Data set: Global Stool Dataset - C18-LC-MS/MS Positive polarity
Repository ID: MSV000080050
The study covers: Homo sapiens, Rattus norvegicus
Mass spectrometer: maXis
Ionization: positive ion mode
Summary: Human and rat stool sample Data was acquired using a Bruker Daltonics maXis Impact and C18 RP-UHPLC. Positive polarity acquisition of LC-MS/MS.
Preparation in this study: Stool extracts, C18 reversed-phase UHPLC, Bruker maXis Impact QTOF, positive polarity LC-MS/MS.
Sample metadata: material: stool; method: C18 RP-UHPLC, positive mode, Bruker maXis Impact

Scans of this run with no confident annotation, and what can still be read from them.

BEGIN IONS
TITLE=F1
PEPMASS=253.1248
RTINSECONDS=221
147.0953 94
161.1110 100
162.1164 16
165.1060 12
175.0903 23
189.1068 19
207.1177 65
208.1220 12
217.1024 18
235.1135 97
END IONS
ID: Precursor loses H2O to 235.1135, 2 H2O to 217.1024, CH2O2 to 207.1177.

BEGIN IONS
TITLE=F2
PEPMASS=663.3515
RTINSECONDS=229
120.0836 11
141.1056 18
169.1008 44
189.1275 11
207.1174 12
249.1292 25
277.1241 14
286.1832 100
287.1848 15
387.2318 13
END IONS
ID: Fragments with one fitting formula: 169.1008 C13H13+.

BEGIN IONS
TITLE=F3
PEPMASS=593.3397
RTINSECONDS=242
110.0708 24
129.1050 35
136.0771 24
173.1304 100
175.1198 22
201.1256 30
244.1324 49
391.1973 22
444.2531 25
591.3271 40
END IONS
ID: Unassigned.

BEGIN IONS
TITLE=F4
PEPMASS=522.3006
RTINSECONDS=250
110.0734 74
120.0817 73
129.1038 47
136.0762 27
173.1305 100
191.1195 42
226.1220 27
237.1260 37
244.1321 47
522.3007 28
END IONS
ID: Fragments with one fitting formula: 136.0762 C8H10NO+, 120.0817 C8H10N+. Possible markers: 136.0762 (tyrosine immonium), 120.0817 (phenylalanine immonium).

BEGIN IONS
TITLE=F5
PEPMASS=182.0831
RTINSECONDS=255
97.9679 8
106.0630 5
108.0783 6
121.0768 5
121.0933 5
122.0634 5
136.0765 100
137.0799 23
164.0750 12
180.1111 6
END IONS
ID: Precursor loses CH2O2 to 136.0765. Fragments with one fitting formula: 136.0765 C8H10NO+. Possible markers: 136.0765 (tyrosine immonium).

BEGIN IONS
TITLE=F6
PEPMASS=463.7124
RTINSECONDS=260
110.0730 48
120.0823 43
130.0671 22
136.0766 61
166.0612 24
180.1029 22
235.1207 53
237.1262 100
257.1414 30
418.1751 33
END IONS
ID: Fragments with one fitting formula: 136.0766 C8H10NO+. Possible markers: 136.0766 (tyrosine immonium).

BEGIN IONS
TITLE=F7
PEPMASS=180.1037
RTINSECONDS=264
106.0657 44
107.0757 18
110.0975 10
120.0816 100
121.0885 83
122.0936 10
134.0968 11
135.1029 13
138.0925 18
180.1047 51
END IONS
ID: Precursor loses C2H2O to 138.0925, C2H4O2 to 120.0816. Fragments with one fitting formula: 134.0968 C9H12N+, 120.0816 C8H10N+, 110.0975 C7H12N+, 106.0657 C7H8N+. Possible markers: 120.0816 (phenylalanine immonium).

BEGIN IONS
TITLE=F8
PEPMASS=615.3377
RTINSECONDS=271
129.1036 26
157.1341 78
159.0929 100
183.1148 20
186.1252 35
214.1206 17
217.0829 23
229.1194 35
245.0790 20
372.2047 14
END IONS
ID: Fragments with one fitting formula: 157.1341 C8H17N2O+.

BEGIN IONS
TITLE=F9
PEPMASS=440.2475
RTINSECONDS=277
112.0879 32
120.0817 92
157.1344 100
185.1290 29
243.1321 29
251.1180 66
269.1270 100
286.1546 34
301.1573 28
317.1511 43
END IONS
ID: Fragments with one fitting formula: 157.1344 C8H17N2O+, 120.0817 C8H10N+. Possible markers: 120.0817 (phenylalanine immonium).

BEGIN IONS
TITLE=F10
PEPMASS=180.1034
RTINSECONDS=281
80.0601 6
106.0667 8
120.0820 12
121.0892 20
122.0593 9 C7H8NO+ (loss of C3H6O)
126.9679 7
127.0105 6
134.0968 10 C9H12N+ (loss of CH2O2)
136.0767 100 C8H10NO+ (loss of C2H4O)
138.0903 8 C8H12NO+ (loss of C2H2O)
END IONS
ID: Ion C10H14NO2+, likely [M+H]+ of C10H13NO2; structure open. A better scan would help confirm this.

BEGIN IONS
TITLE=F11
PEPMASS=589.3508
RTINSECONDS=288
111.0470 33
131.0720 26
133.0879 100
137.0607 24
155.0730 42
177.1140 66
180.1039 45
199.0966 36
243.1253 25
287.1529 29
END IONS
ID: No confident match or formula.

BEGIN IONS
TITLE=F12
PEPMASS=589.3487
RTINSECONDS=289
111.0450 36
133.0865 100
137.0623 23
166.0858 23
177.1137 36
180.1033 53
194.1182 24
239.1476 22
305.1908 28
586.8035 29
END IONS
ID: Fragments with one fitting formula: 111.0450 C6H7O2+.

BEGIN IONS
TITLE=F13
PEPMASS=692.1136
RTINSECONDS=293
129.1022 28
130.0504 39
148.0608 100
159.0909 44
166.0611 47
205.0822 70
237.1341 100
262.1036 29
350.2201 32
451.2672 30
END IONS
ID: Unknown.

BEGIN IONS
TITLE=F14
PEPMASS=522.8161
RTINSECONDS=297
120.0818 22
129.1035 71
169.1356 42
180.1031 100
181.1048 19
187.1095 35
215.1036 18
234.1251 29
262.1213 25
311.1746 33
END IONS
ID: Fragments with one fitting formula: 120.0818 C8H10N+. Possible markers: 120.0818 (phenylalanine immonium).

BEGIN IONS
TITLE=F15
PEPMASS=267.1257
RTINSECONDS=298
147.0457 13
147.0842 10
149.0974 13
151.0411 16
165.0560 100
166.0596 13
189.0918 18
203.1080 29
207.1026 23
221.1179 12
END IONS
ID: Precursor loses CH2O2 + H2O to 203.1080.
